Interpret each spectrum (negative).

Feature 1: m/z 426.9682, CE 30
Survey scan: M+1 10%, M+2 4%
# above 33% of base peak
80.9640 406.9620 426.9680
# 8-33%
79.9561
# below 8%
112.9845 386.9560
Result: Reads as inorganic or metal-containing ion. (p = 0.80). It comes off at 24.4 min.

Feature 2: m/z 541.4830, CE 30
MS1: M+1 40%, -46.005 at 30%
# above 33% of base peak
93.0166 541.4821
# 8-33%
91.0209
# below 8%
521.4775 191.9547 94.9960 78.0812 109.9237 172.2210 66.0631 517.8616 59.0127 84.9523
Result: Tentative composition C33H65O5-. Another ion of the same compound would help confirm this. Some main peaks are unassigned, so the spectrum may be mixed. It comes off at 24.5 min.

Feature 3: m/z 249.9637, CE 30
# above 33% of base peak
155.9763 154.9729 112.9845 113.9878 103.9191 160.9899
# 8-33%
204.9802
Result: Reads as inorganic or metal-containing ion. (p = 0.80) The spectrum may be mixed. It comes off at 24.5 min.

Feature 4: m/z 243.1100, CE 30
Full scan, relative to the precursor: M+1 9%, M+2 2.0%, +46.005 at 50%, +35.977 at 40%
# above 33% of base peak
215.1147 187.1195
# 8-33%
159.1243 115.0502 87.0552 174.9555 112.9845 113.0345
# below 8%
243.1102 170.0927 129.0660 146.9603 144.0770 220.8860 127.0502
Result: Likely magnesium adduct ion: MgC11H15N4O-. (p = 0.50). It comes off at 24.5 min.

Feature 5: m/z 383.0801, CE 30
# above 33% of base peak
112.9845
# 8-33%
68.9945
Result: Reads as inorganic or metal-containing ion. (p = 0.65). It comes off at 24.5 min.

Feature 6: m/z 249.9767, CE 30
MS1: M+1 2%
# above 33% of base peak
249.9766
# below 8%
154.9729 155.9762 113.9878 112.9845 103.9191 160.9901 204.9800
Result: Reads as inorganic or metal-containing ion. (p = 0.80). It comes off at 24.5 min.

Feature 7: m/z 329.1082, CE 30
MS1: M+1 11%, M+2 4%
# above 33% of base peak
112.9845 [C2F3O2-]
# 8-33%
68.9945
Result: C10H16F3N4O5-; most likely C8H16N4O3 as [M+CF3COO]-. No structure assigned. Another ion of the same compound would help confirm this. (p = 0.83). It comes off at 24.5 min.

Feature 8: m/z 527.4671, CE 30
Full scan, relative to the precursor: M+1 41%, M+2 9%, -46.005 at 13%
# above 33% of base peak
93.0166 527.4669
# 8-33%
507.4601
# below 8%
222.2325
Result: Composition C32H63O5-; not identified further. Another ion of the same compound would help confirm this. Some main peaks are unassigned, so the spectrum may be mixed. It comes off at 24.5 min.

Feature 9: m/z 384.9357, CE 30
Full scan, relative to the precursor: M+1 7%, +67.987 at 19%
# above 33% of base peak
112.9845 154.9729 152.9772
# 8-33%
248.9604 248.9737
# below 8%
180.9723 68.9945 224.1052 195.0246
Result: Reads as inorganic or metal-containing ion. (p = 0.80). It comes off at 24.5 min.

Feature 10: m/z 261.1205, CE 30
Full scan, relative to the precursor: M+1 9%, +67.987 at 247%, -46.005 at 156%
# above 33% of base peak
187.1196 [C7H15N4O2-] 215.1147 [C8H15N4O3-]
# 8-33%
128.8822 159.1246 [C6H15N4O-] 87.0551
# below 8%
222.7398 146.9222 93.0166 113.0345 [C4H5N2O2-] 90.9323 172.8720 112.9844 144.9906 115.0504 [C4H7N2O2-] 223.9613
Result: Tentative composition C9H17N4O5-. (p = 0.71). It comes off at 24.5 min.

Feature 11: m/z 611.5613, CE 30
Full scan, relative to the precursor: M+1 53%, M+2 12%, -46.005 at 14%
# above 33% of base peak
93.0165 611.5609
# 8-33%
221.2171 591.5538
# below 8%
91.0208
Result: Tentative composition C38H75O5-. Another ion of the same compound would help confirm this. Some main peaks are unassigned, so the spectrum may be mixed. It comes off at 24.5 min.

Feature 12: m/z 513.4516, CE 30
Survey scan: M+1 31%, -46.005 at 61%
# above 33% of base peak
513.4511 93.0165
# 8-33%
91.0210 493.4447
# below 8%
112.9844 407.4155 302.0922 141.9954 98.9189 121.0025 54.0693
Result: Tentative composition C31H61O5-. Another ion of the same compound would help confirm this. It comes off at 24.5 min.

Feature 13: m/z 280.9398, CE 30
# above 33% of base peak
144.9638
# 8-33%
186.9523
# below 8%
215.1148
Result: Reads as inorganic or metal-containing ion. (p = 0.80). It comes off at 24.5 min.

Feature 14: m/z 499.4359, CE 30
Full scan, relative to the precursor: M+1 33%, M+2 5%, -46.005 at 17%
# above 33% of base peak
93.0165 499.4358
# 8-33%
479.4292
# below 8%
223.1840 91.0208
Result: Tentative composition C30H59O5-. Another ion of the same compound would help confirm this. Some main peaks are unassigned, so the spectrum may be mixed. It comes off at 24.5 min.

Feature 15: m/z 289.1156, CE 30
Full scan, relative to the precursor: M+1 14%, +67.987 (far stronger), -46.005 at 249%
# above 33% of base peak
215.1148 [C8H15N4O3-] 243.1100 [C9H15N4O4-]
# 8-33%
115.0502 [C4H7N2O2-] 187.1195 [C7H15N4O2-]
# below 8%
87.0551 93.0166 223.7476 113.0345 172.0717
Result: Tentative composition C10H17N4O6-. Likely class: Carboxylic acids and derivatives. (p = 0.72). It comes off at 24.5 min.

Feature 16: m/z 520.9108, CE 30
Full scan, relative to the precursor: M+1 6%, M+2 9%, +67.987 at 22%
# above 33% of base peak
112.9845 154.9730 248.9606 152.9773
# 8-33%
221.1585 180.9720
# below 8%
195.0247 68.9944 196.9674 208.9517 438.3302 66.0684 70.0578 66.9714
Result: Reads as inorganic or metal-containing ion. (p = 0.80). It comes off at 24.5 min.

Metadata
MS platform: Thermo Q Exactive HF-X Orbitrap
Method: reversed phase C30, polarity switching
Run type: pooled QC
This injection: sample source: Plasma VLDL Fraction; chromatography: Reversed phase; Thermo Accucore C30 (150 x 2.1 mm, 2.6 µm); material: Blood (plasma); sec fraction: QC Pool
Study: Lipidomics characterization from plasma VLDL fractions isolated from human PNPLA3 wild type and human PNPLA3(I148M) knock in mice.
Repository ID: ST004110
